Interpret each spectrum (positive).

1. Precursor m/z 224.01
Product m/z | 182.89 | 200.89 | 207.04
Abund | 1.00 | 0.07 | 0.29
Likely inorganic or metal-containing ion. This scan alone may not settle the call. Confidence 0.78. The spectrum may be mixed. Retention time: 2474 s. CE 35.

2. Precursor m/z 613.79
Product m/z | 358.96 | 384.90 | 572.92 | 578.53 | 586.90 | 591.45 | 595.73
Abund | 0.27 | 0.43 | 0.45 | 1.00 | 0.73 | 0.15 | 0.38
Likely inorganic or metal-containing ion. Confidence 0.65. The spectrum may be mixed. Retention time: 2530 s. CE 35.

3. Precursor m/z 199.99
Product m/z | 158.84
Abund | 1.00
Likely inorganic or metal-containing ion. Confidence 0.65. Retention time: 2443 s. CE 35.

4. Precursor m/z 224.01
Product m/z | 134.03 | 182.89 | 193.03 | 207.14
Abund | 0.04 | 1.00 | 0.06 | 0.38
Likely inorganic or metal-containing ion. This scan alone may not settle the call. Confidence 0.78. Retention time: 2397 s. CE 35.

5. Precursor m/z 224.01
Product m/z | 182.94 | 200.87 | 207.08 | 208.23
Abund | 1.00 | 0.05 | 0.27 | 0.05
Likely inorganic or metal-containing ion. Confidence 0.80. Retention time: 2400 s. CE 35.

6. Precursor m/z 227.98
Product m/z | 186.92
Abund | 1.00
Likely inorganic or metal-containing ion. Confidence 0.65. The spectrum may be mixed. Retention time: 2374 s. CE 35.

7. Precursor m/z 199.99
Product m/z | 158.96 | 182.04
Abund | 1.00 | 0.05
Likely inorganic or metal-containing ion. Confidence 0.65. Retention time: 2498 s. CE 35.

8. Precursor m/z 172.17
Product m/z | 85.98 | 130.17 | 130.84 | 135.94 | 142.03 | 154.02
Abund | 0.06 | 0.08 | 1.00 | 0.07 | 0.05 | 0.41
Tentative composition C10H22NO+. Retention time: 2515 s. CE 35.

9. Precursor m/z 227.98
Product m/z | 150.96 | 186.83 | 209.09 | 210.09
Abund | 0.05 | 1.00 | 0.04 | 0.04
Likely inorganic or metal-containing ion. Confidence 0.65. Retention time: 2412 s. CE 35.

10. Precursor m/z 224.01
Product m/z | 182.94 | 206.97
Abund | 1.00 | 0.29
Likely inorganic or metal-containing ion. Confidence 0.65. The spectrum may be mixed. Retention time: 2370 s. CE 35.

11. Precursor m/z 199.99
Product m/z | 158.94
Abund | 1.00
Likely inorganic or metal-containing ion. Confidence 0.65. Retention time: 2468 s. CE 35.

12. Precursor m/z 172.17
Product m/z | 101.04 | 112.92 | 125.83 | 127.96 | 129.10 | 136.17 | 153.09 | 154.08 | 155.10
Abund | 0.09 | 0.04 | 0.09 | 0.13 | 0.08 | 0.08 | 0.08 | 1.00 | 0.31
Tentative composition C10H22NO+. Retention time: 2402 s. CE 35.

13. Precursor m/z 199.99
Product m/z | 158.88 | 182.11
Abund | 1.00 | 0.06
Likely inorganic or metal-containing ion. Confidence 0.65. Retention time: 2369 s. CE 35.

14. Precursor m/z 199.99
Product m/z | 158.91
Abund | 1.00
Likely inorganic or metal-containing ion. Confidence 0.65. Retention time: 2470 s. CE 35.

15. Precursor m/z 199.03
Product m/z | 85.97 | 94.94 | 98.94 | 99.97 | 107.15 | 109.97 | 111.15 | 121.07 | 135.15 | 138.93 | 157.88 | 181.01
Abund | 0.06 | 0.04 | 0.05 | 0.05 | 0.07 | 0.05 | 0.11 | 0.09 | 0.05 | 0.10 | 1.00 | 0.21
Likely inorganic or metal-containing ion. Confidence 0.65. The spectrum may be mixed. Retention time: 2466 s. CE 35.

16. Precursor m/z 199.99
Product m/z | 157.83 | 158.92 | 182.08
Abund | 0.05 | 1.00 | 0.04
Likely inorganic or metal-containing ion. Confidence 0.65. The spectrum may be mixed. Retention time: 2420 s. CE 35.

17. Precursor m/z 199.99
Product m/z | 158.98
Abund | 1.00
Likely inorganic or metal-containing ion. Confidence 0.65. Retention time: 2393 s. CE 35.

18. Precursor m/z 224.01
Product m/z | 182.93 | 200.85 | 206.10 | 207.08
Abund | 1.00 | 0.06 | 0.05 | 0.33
Likely inorganic or metal-containing ion. Confidence 0.80. The spectrum may be mixed. Retention time: 2471 s. CE 35.

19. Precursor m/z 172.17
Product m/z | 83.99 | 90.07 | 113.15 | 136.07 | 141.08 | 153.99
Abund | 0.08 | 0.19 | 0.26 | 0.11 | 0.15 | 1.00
Tentative composition C10H22NO+. Retention time: 2477 s. CE 35.

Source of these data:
Mass spectrometer: LTQ-FT (Thermo Fisher Scientific)
This injection: a blank or control run
Dataset: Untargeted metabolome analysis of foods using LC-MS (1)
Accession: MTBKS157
